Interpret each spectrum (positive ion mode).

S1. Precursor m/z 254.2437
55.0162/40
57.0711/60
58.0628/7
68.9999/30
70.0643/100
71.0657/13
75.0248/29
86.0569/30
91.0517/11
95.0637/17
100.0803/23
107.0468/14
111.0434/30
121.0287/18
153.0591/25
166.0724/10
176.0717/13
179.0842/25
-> Low-mass fragments fit 55.0162 C3H3O+. It comes off at 122 s.

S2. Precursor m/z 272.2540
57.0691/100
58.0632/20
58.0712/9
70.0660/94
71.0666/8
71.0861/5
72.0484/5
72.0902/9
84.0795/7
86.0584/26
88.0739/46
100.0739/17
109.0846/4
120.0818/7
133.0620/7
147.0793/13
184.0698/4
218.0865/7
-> Low-mass fragments fit 88.0739 C4H10NO+, 86.0584 C4H8NO+, 70.0660 C4H8N+, 57.0691 C4H9+. Possible markers: 70.0660 (proline immonium). It comes off at 122 s.

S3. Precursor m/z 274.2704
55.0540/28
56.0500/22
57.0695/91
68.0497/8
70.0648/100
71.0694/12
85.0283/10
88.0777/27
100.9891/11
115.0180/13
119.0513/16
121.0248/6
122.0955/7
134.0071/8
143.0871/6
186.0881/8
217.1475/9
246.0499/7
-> [M+H]+ of C16H35NO2; a weak lead is Lauryldiethanolamine, CCCCCCCCCCCCN(CCO)CCO or something close to it. It comes off at 124 s.
Structure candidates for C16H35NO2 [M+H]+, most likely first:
- 0.58 Lauryldiethanolamine, CCCCCCCCCCCCN(CCO)CCO
- 0.42 not listed
Peak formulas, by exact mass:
- m/z 55.0540 C4H7+
- m/z 56.0500 C3H6N+
- m/z 57.0695 C4H9+
- m/z 68.0497 C4H6N+
- m/z 70.0648 C4H8N+

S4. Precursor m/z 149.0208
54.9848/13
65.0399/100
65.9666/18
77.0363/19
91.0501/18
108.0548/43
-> Tentative composition C6H6NaO3+. Another ion of the same compound would help confirm this. It comes off at 124 s.
Peak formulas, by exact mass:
- m/z 65.0399 C5H5+ loss of CHNaO3

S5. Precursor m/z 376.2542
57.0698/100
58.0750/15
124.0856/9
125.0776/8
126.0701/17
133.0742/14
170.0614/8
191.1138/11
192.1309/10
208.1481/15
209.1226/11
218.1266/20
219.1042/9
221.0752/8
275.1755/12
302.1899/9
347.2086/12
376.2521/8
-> Tentatively CC(C)(C)C(=O)Nc1cc(NC(=O)C(C)(C)C)cc(NC(=O)C(C)(C)C)c1 (C21H33N3O3, [M+H]+). A better scan would help confirm this. It comes off at 127 s.
Structure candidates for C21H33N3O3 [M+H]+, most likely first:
- 0.60 CC(C)(C)C(=O)Nc1cc(NC(=O)C(C)(C)C)cc(NC(=O)C(C)(C)C)c1
- 0.40 not listed
Peak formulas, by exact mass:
- m/z 57.0698 C4H9+
- m/z 124.0856 C6H10N3+
- m/z 133.0742 C8H9N2+
- m/z 218.1266 C12H16N3O+
- m/z 275.1755 C16H23N2O2+

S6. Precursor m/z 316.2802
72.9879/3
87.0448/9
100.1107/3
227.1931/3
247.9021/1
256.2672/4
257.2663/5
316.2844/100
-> The ion is C18H38NO3+. A better scan would help confirm this. It comes off at 128 s.

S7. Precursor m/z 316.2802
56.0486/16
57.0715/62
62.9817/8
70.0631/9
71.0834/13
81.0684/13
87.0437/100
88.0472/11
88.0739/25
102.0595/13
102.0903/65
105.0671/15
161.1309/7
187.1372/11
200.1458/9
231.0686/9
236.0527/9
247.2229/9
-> The ion is C18H38NO3+. A better scan would help confirm this. It comes off at 129 s.
Peak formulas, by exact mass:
- m/z 56.0486 C3H6N+
- m/z 81.0684 C6H9+
- m/z 87.0437 C4H7O2+
- m/z 88.0739 C4H10NO+
- m/z 102.0903 C5H12NO+
- m/z 161.1309 C12H17+

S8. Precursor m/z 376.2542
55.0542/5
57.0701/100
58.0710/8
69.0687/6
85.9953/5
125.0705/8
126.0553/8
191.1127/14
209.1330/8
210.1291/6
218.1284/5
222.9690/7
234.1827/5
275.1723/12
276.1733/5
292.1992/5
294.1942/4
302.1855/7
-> Tentatively CC(C)(C)C(=O)Nc1cc(NC(=O)C(C)(C)C)cc(NC(=O)C(C)(C)C)c1 (C21H33N3O3, [M+H]+). A better scan would help confirm this. It comes off at 129 s.
Structure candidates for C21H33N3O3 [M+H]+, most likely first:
- 0.58 CC(C)(C)C(=O)Nc1cc(NC(=O)C(C)(C)C)cc(NC(=O)C(C)(C)C)c1
- 0.42 not listed
Peak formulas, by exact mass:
- m/z 55.0542 C4H7+
- m/z 57.0701 C4H9+
- m/z 69.0687 C5H9+
- m/z 125.0705 C6H9N2O+
- m/z 126.0553 C6H8NO2+
- m/z 218.1284 C12H16N3O+
- m/z 275.1723 C16H23N2O2+
- m/z 292.1992 C16H26N3O2+ loss of C5H8O
- m/z 294.1942 C19H24N3+ loss of C2H10O3
- m/z 302.1855 C17H24N3O2+ loss of C4H10O

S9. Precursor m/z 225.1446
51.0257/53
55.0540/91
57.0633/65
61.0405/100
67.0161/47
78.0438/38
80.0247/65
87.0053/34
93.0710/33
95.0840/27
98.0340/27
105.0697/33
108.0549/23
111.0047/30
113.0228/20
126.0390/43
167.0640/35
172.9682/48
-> Low-mass fragments fit 93.0710 C7H9+, 55.0540 C4H7+. It comes off at 131 s.

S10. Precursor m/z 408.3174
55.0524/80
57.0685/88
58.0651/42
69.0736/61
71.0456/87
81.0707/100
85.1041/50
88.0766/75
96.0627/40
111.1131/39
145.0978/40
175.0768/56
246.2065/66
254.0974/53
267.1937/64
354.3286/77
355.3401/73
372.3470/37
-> Low-mass fragments fit 88.0766 C4H10NO+, 81.0707 C6H9+, 58.0651 C3H8N+, 57.0685 C4H9+. It comes off at 131 s.

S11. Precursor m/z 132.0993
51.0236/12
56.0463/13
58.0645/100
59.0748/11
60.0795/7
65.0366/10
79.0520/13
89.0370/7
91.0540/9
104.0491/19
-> Low-mass fragments fit 60.0795 C3H10N+, 58.0645 C3H8N+. It comes off at 132 s.

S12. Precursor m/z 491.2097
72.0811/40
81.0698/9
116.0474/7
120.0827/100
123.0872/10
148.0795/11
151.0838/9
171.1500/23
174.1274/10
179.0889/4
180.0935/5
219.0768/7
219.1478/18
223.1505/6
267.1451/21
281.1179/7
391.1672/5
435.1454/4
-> Low-mass fragments fit 171.1500 C9H19N2O+, 81.0698 C6H9+, 72.0811 C4H10N+. It comes off at 133 s.

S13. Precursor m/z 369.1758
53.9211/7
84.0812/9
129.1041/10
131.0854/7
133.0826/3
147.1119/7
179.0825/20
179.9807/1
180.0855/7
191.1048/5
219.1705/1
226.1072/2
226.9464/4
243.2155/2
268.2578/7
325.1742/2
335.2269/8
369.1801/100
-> The ion is C21H25N2O4+. Likely class: Fluorenes. A better scan would help confirm this. It comes off at 133 s.
Structure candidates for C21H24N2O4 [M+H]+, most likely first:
- 0.30 NC(CCCCNC(=O)OCC1c2ccccc2-c2ccccc21)C(=O)O
- 0.25 Fmoc-Lys-OH, NCCCCC(NC(=O)OCC1c2ccccc2-c2ccccc21)C(=O)O
- 0.45 not listed
Peak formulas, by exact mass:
- m/z 84.0812 C5H10N+
- m/z 131.0854 C10H11+
- m/z 147.1119 C6H15N2O2+
- m/z 179.0825 C9H11N2O2+
- m/z 191.1048 C12H15O2+
- m/z 226.1072 C11H16NO4+
- m/z 369.1801 precursor

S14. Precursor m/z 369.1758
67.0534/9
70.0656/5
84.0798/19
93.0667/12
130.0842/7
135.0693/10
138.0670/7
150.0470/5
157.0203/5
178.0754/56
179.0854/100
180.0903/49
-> C21H25N2O4+; most likely C21H24N2O4 as [M+H]+. No structure assigned. Likely class: Fluorenes. It comes off at 133 s.
Structure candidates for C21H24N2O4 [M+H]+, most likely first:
- 0.30 NC(CCCCNC(=O)OCC1c2ccccc2-c2ccccc21)C(=O)O
- 0.27 Fmoc-Lys-OH, NCCCCC(NC(=O)OCC1c2ccccc2-c2ccccc21)C(=O)O
- 0.43 not listed
Peak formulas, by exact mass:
- m/z 67.0534 C5H7+
- m/z 70.0656 C4H8N+
- m/z 84.0798 C5H10N+
- m/z 93.0667 C2H9N2O2+
- m/z 130.0842 C6H12NO2+
- m/z 179.0854 C14H11+

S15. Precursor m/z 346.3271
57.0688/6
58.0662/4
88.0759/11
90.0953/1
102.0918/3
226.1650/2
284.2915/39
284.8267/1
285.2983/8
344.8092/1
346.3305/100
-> [M+H]+ of C20H43NO3; a weak lead is 2-[2-(2-hydroxyethoxy)ethyl-tetradecylamino]ethanol, CCCCCCCCCCCCCCN(CCO)CCOCCO or something close to it. Likely class: Organonitrogen compounds. It comes off at 135 s.
Structure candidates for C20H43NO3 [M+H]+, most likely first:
- 0.60 2-[2-(2-hydroxyethoxy)ethyl-tetradecylamino]ethanol, CCCCCCCCCCCCCCN(CCO)CCOCCO
- 0.40 not listed
Peak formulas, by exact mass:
- m/z 57.0688 C4H9+
- m/z 58.0662 C3H8N+
- m/z 88.0759 C4H10NO+
- m/z 102.0918 C5H12NO+
- m/z 284.2915 C18H38NO+ loss of C2H6O2
- m/z 346.3305 precursor

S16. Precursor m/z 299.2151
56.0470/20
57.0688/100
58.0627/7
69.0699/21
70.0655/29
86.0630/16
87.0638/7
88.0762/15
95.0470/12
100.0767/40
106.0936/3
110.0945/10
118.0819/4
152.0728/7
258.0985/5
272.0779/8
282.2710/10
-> Low-mass fragments fit 100.0767 C5H10NO+, 88.0762 C4H10NO+, 70.0655 C4H8N+, 69.0699 C5H9+, 57.0688 C4H9+. Possible markers: 70.0655 (proline immonium). It comes off at 137 s.

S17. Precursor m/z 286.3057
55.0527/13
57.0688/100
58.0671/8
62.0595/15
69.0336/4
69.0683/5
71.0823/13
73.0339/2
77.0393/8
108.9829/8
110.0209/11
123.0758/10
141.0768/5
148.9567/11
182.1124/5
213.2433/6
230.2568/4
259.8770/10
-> Low-mass fragments fit 69.0683 C5H9+, 62.0595 C2H8NO+, 57.0688 C4H9+, 55.0527 C4H7+. It comes off at 138 s.

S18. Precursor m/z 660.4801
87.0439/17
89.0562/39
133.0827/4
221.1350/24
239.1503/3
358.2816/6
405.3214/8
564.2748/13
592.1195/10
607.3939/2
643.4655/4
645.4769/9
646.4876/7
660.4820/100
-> Tentative composition C32H70NO12+. A better scan would help confirm this. It comes off at 140 s.

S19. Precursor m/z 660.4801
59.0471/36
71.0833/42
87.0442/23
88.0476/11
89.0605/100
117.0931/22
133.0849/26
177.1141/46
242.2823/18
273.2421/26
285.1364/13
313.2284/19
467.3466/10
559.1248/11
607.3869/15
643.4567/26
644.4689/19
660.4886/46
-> Tentative composition C32H70NO12+. A better scan would help confirm this. It comes off at 140 s.
Peak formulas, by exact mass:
- m/z 87.0442 C4H7O2+
- m/z 89.0605 C4H9O2+
- m/z 133.0849 C6H13O3+
- m/z 242.2823 C16H36N+
- m/z 273.2421 C16H33O3+
- m/z 643.4567 C32H67O12+ loss of NH3
- m/z 660.4886 precursor

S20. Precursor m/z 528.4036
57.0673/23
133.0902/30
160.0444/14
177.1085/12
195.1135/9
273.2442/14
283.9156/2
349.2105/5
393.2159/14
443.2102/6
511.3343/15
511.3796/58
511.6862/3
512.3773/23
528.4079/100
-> Tentative composition C26H58NO9+. A better scan would help confirm this. It comes off at 142 s.

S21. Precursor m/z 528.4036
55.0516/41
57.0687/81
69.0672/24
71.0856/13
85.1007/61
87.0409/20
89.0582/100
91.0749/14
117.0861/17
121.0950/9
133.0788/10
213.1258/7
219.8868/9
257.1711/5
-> [M+NH4]+ of C26H54O9; a weak lead is CCCCCCCCCCOCCOCCOCCOCCOCCOCCOCCOCCO or something close to it. A better scan would help confirm this. It comes off at 142 s.
Structure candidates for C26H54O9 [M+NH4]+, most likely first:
- 0.58 CCCCCCCCCCOCCOCCOCCOCCOCCOCCOCCOCCO
- 0.42 not listed
Peak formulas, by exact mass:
- m/z 57.0687 C4H9+
- m/z 71.0856 C5H11+
- m/z 85.1007 C6H13+
- m/z 89.0582 C4H9O2+
- m/z 91.0749 C4H11O2+
- m/z 213.1258 C15H17O+

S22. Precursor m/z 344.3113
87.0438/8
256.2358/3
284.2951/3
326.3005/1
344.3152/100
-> Tentative composition C20H42NO3+. A better scan would help confirm this. It comes off at 143 s.
Peak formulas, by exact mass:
- m/z 87.0438 C4H7O2+
- m/z 284.2951 C18H38NO+ loss of C2H4O2
- m/z 344.3152 precursor

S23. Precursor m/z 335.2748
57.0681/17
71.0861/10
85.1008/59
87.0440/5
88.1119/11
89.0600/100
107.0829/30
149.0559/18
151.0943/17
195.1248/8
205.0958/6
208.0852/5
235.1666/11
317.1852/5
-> C18H39O5+; most likely C18H38O5 as [M+H]+. No structure assigned. Likely class: Organooxygen compounds. A better scan would help confirm this. It comes off at 145 s.
Structure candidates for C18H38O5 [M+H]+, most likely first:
- 0.16 2-[2-[2-(2-decoxyethoxy)ethoxy]ethoxy]ethanol, CCCCCCCCCCOCCOCCOCCOCCO
- 0.03 2-[2-[2-[2-(3-methylnonoxy)ethoxy]ethoxy]ethoxy]ethanol, CCCCCCC(C)CCOCCOCCOCCOCCO
- 0.81 not listed
Peak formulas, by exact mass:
- m/z 57.0681 C4H9+
- m/z 71.0861 C5H11+
- m/z 85.1008 C6H13+
- m/z 87.0440 C4H7O2+

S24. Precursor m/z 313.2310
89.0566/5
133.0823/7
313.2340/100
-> The ion is C16H34NaO4+. Another ion of the same compound would help confirm this. It comes off at 146 s.

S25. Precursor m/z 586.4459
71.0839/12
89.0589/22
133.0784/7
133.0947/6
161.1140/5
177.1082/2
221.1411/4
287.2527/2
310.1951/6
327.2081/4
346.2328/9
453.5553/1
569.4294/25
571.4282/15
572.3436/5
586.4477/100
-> C29H64NO10+; most likely C29H60O10 as [M+NH4]+. No structure assigned. Likely class: Organooxygen compounds. A better scan would help confirm this. It comes off at 148 s.
Structure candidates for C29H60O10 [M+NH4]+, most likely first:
- 0.41 CCCCCCCCCCCOCCOCCOCCOCCOCCOCCOCCOCCOCCO
- 0.59 not listed
Peak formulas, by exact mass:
- m/z 71.0839 C5H11+
- m/z 89.0589 C4H9O2+
- m/z 569.4294 C29H61O10+ loss of NH3
- m/z 586.4477 precursor

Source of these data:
Organism or sample type: Antarctic bacteria
Acquired on: Agilent QTOF
Sample: medium: R2YE; treatment: sodium nitroprusside (SNP)
Study: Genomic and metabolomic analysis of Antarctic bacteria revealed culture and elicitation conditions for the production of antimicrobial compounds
Tags: Metabolome, Antarctic, Bacteria
Repository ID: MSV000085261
